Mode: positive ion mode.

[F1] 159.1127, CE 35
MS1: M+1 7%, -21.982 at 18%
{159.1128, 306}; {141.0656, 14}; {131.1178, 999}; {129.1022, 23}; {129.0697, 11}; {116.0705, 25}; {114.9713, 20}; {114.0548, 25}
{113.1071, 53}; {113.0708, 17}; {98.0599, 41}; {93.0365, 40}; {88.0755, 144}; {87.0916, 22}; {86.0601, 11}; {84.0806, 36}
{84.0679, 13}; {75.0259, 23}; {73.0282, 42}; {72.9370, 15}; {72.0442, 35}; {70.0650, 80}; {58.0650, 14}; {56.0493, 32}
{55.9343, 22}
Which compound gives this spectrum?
[M+H]+ of C7H14N2O2, probably 4-(2-hydroxyethyl)piperazine-1-carbaldehyde, O=CN1CCN(CCO)CC1. Class: Diazinanes. Confidence 0.73. RT 413 s.
Candidates for C7H14N2O2 [M+H]+, with the chance of each: 4-(2-hydroxyethyl)piperazine-1-carbaldehyde, O=CN1CCN(CCO)CC1: 73% | 1-(2-hydroxyethyl)-3-methylpiperazin-2-one, CC1NCCN(CCO)C1=O: 3% | not listed: 24%
Peak formulas, by exact mass: 159.1128 = precursor | 131.1178 = C6H15N2O+ loss of CO | 113.1071 = C6H13N2+ loss of CH2O2 | 98.0599 = C5H8NO+ loss of C2H7NO | 88.0755 = C4H10NO+ loss of C3H5NO | 73.0282 = C3H5O2+ loss of C4H10N2 | 70.0650 = C4H8N+ loss of C3H7NO2

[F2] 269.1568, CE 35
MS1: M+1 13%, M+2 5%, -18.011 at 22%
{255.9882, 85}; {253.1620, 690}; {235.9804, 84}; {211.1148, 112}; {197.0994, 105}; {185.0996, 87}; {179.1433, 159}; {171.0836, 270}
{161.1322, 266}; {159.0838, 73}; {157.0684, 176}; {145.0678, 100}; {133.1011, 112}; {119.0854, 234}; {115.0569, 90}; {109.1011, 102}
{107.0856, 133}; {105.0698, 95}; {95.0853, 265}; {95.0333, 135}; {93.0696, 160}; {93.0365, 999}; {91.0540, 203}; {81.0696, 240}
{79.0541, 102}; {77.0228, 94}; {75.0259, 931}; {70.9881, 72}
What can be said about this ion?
Candidate ion formulas, none certain: C15H25O2S+ (96% of fragment height). Assuming C15H25O2S+: peaks explained: 211.1148 C12H19OS+, 197.0994 C11H17OS+, 185.0996 C10H17OS+, 179.1433 C12H19O+, 171.0836 C9H15OS+, 161.1322 C12H17+, 159.0838 C8H15OS+, 157.0684 C8H13OS+, 145.0678 C7H13OS+, 133.1011 C10H13+, 119.0854 C9H11+, 115.0569 C6H11S+, 109.1011 C8H13+, 107.0856 C8H11+, 105.0698 C8H9+, 95.0853 C7H11+, 93.0696 C7H9+, 93.0365 C3H9OS+, 91.0540 C7H7+, 81.0696 C6H9+, 79.0541 C6H7+, 75.0259 C3H7S+. RT 414 s.

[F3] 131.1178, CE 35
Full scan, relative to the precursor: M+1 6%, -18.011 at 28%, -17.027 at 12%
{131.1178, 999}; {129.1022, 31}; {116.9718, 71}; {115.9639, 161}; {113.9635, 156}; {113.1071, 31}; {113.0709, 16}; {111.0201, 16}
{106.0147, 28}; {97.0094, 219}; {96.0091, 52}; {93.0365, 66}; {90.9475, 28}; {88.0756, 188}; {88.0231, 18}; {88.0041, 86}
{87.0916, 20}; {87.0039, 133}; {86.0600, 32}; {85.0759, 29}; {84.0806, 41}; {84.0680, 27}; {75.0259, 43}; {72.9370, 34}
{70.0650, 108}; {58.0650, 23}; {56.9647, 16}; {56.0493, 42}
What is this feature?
Composition C6H15N2O+; not identified further. May be an in-source fragment. RT 414 s.

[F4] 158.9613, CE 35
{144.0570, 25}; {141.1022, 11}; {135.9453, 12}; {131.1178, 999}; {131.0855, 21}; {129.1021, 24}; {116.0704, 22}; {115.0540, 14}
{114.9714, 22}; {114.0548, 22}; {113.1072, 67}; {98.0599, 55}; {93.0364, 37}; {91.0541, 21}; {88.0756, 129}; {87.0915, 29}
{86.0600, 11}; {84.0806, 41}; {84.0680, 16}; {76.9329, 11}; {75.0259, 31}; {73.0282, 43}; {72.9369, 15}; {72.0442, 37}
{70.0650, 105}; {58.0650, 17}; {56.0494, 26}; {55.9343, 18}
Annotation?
Likely iron adduct ion: FeC3H5NO3+. A better scan would help confirm this. Confidence 0.95. The spectrum may be mixed. RT 414 s.

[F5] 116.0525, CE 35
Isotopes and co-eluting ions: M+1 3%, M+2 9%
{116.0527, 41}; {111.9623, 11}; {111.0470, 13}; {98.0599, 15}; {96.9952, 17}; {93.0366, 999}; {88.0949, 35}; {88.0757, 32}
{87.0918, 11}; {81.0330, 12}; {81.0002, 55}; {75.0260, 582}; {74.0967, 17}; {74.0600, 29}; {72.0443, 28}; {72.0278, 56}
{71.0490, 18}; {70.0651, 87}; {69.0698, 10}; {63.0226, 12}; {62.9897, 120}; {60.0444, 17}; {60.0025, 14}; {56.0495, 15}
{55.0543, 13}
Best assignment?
Likely aluminium adduct ion: AlC3H9N2O+. Confidence 0.74. RT 414 s.

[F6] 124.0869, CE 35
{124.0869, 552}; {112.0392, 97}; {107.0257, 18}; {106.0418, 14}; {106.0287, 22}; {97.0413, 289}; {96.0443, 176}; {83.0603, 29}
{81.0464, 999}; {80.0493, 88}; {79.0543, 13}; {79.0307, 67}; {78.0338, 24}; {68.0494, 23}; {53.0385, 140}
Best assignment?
Likely formula C6H9N3 ([M+H]+, ion C6H10N3+). The spectrum may be mixed. RT 415 s.

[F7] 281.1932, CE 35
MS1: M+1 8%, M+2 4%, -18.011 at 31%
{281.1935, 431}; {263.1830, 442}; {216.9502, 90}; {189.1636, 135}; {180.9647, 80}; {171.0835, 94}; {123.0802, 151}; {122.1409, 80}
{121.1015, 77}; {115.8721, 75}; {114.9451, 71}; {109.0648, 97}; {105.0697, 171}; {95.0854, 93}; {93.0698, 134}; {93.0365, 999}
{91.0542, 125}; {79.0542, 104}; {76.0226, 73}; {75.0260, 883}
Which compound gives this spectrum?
Mass differences fit H2O to 263.1830. Candidate ion formulas, none certain: C17H29OS+ (78% of fragment height). Assuming C17H29OS+: assigned ions: 263.1830 C17H27S+, 189.1636 C14H21+, 171.0835 C9H15OS+, 123.0802 C8H11O+, 121.1015 C9H13+, 109.0648 C7H9O+, 105.0697 C8H9+, 95.0854 C7H11+, 93.0698 C7H9+, 93.0365 C3H9OS+, 91.0542 C7H7+, 79.0542 C6H7+, 75.0260 C3H7S+. RT 415 s.

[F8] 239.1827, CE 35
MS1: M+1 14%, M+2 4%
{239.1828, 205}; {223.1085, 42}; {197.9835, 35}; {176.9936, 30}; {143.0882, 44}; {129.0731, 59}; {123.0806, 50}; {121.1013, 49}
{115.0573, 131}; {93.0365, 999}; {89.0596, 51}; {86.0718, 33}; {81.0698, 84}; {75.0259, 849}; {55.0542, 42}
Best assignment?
Fragments with one fitting formula: 81.0698 C6H9+. RT 415 s.

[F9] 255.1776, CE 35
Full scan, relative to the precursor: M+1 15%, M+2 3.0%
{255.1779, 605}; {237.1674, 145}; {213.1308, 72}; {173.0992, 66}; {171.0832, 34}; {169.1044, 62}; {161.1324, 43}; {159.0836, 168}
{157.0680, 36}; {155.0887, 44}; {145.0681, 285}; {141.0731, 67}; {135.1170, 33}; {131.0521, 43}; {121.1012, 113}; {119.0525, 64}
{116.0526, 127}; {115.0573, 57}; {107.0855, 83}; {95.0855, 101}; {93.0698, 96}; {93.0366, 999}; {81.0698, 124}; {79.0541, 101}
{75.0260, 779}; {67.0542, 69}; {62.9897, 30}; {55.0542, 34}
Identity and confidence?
Mass differences fit H2O to 237.1674. Candidate ion formulas, none certain: C15H27OS+ (95% of fragment height). Assuming C15H27OS+: main product ions: 237.1674 C15H25S+, 213.1308 C12H21OS+, 173.0992 C9H17OS+, 169.1044 C10H17S+, 161.1324 C12H17+, 159.0836 C8H15OS+, 155.0887 C9H15S+, 145.0681 C7H13OS+, 141.0731 C8H13S+, 131.0521 C6H11OS+, 121.1012 C9H13+, 119.0525 C5H11OS+, 115.0573 C6H11S+, 107.0855 C8H11+, 95.0855 C7H11+, 93.0698 C7H9+, 93.0366 C3H9OS+, 81.0698 C6H9+, 79.0541 C6H7+, 75.0260 C3H7S+, 67.0542 C5H7+. RT 416 s.

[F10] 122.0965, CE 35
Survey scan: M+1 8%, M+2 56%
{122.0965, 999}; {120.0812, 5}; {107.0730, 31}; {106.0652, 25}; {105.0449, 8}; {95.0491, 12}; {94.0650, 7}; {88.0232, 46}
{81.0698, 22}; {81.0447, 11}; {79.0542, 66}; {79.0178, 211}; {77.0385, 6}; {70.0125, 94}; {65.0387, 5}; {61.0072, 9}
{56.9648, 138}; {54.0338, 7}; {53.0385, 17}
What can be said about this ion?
Likely formula C8H11N ([M+H]+, ion C8H12N+). RT 416 s.

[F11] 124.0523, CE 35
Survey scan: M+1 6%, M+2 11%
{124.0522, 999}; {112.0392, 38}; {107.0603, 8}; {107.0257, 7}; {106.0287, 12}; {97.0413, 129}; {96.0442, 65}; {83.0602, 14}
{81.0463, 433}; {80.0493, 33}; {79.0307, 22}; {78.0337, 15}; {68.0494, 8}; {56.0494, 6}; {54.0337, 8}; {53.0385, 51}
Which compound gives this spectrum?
Mass differences fit HCN to 97.0413, HNCO to 81.0463. Fragments with one fitting formula: 96.0442 C5H6NO+, 80.0493 C5H6N+, 53.0385 C4H5+. Candidate ion formulas, none certain: C3H11NO2P+ (51% of fragment height). RT 416 s.

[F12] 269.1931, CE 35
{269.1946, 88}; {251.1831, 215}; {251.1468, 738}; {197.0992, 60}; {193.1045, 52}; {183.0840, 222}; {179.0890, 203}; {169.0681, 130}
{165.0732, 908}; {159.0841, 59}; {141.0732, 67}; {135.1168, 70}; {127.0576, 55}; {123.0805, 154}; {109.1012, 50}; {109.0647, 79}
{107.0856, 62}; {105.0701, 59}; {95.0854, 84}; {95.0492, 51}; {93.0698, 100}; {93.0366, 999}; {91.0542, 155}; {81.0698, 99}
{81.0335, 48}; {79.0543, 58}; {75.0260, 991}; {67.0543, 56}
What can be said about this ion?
Candidate ion formulas, none certain: C16H29OS+ (75% of fragment height). Assuming C16H29OS+: peaks explained: 251.1831 C16H27S+, 197.0992 C11H17OS+, 183.0840 C10H15OS+, 169.0681 C9H13OS+, 159.0841 C8H15OS+, 141.0732 C8H13S+, 135.1168 C10H15+, 127.0576 C7H11S+, 123.0805 C8H11O+, 109.1012 C8H13+, 109.0647 C7H9O+, 107.0856 C8H11+, 105.0701 C8H9+, 95.0854 C7H11+, 95.0492 C6H7O+, 93.0698 C7H9+, 93.0366 C3H9OS+, 91.0542 C7H7+, 81.0698 C6H9+, 81.0335 C5H5O+, 79.0543 C6H7+, 75.0260 C3H7S+, 67.0543 C5H7+. The spectrum may be mixed. RT 416 s.

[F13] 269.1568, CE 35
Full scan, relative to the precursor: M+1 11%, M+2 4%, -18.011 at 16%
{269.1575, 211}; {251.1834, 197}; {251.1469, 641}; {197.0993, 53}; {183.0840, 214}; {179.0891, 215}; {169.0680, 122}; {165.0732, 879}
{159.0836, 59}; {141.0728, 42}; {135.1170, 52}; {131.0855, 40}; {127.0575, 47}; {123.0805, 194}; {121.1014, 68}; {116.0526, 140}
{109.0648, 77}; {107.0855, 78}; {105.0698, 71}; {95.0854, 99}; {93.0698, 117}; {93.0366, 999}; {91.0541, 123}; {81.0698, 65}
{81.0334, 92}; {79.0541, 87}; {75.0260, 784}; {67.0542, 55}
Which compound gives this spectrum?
Mass differences fit H2O to 251.1469. Candidate ion formulas, none certain: C15H25O2S+ (91% of fragment height). Assuming C15H25O2S+: assigned ions: 251.1469 C15H23OS+, 197.0993 C11H17OS+, 183.0840 C10H15OS+, 179.0891 C11H15S+, 169.0680 C9H13OS+, 165.0732 C10H13S+, 159.0836 C8H15OS+, 141.0728 C8H13S+, 135.1170 C10H15+, 131.0855 C10H11+, 127.0575 C7H11S+, 123.0805 C8H11O+, 121.1014 C9H13+, 109.0648 C7H9O+, 107.0855 C8H11+, 105.0698 C8H9+, 95.0854 C7H11+, 93.0698 C7H9+, 93.0366 C3H9OS+, 91.0541 C7H7+, 81.0698 C6H9+, 81.0334 C5H5O+, 79.0541 C6H7+, 75.0260 C3H7S+, 67.0542 C5H7+. RT 417 s.

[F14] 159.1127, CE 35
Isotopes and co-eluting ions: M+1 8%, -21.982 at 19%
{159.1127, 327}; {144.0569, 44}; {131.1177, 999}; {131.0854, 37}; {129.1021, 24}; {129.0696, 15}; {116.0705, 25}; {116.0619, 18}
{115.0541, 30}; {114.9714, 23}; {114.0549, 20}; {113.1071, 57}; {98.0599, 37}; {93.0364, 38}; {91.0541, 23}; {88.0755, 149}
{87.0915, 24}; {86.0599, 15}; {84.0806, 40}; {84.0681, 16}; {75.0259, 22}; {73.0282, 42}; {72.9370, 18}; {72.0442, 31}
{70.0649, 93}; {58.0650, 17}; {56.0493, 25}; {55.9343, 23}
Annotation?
[M+H]+ of C7H14N2O2, probably 4-(2-hydroxyethyl)piperazine-1-carbaldehyde, O=CN1CCN(CCO)CC1. Class: Diazinanes. Confidence 0.73. RT 417 s.
Candidates for C7H14N2O2 [M+H]+, with the chance of each: 4-(2-hydroxyethyl)piperazine-1-carbaldehyde, O=CN1CCN(CCO)CC1: 73% | 1-(2-hydroxyethyl)-3-methylpiperazin-2-one, CC1NCCN(CCO)C1=O: 3% | not listed: 24%
Peak formulas, by exact mass: 159.1127 = precursor | 131.1177 = C6H15N2O+ loss of CO | 113.1071 = C6H13N2+ loss of CH2O2 | 88.0755 = C4H10NO+ loss of C3H5NO | 84.0806 = C5H10N+ loss of C2H5NO2 | 73.0282 = C3H5O2+ loss of C4H10N2 | 70.0649 = C4H8N+ loss of C3H7NO2

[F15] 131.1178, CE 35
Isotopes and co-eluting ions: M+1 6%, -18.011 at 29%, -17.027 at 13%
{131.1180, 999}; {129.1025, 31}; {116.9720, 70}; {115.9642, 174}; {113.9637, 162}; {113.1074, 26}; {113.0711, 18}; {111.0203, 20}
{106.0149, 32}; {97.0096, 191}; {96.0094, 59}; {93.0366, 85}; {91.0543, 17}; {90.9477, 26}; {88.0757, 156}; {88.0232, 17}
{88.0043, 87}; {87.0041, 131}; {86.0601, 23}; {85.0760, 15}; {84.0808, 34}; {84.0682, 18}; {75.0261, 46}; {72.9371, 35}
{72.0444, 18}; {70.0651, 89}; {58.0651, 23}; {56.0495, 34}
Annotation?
Composition C6H15N2O+; not identified further. May be an in-source fragment. RT 417 s.

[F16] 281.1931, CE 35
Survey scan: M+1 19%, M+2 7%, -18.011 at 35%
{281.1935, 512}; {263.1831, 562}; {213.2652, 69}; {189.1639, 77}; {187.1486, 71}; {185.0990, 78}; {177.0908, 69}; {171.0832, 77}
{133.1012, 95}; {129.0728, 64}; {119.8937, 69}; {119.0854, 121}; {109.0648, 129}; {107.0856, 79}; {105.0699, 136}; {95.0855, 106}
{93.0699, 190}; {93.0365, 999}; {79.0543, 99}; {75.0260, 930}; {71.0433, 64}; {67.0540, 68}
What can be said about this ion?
Mass differences fit H2O to 263.1831. Fragments with one fitting formula: 133.1012 C10H13+, 119.0854 C9H11+, 109.0648 C7H9O+, 107.0856 C8H11+, 105.0699 C8H9+, 95.0855 C7H11+, 93.0699 C7H9+, 79.0543 C6H7+, 67.0540 C5H7+. Candidate ion formulas, none certain: C17H29OS+ (86% of fragment height). RT 418 s.

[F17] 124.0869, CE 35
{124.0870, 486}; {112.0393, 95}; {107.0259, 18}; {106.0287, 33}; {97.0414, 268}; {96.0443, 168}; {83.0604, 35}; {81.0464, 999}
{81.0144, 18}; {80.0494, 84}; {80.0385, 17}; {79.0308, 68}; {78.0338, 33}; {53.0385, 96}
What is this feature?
Likely formula C6H9N3 ([M+H]+, ion C6H10N3+). The spectrum may be mixed. RT 418 s.

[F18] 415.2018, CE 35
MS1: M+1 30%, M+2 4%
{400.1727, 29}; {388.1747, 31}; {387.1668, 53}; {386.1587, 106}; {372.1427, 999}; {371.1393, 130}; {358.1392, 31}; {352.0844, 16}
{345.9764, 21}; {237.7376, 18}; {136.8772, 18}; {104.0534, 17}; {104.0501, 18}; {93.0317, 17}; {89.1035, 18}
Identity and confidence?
Composition C26H27N2O3+; not identified further. A better scan would help confirm this. Some main peaks are unassigned, so the spectrum may be mixed. RT 418 s.

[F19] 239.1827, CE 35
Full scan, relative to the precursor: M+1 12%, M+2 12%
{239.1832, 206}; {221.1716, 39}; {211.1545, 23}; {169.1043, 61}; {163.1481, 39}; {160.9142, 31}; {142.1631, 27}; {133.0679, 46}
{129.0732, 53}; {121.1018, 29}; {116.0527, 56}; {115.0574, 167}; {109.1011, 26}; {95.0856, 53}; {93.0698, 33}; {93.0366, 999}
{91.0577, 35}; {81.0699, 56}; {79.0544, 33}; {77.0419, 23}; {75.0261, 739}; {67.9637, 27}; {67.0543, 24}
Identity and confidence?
Fragments with one fitting formula: 95.0856 C7H11+, 81.0699 C6H9+. RT 419 s.

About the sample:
Source: Homo sapiens
Instrument: Thermo Orbitrap Fusion Lumos Tribrid
Method: reversed-phase positive mode
Clinical group: leukemia
Material: pre-infusion CD19 CAR-T cells
Sample: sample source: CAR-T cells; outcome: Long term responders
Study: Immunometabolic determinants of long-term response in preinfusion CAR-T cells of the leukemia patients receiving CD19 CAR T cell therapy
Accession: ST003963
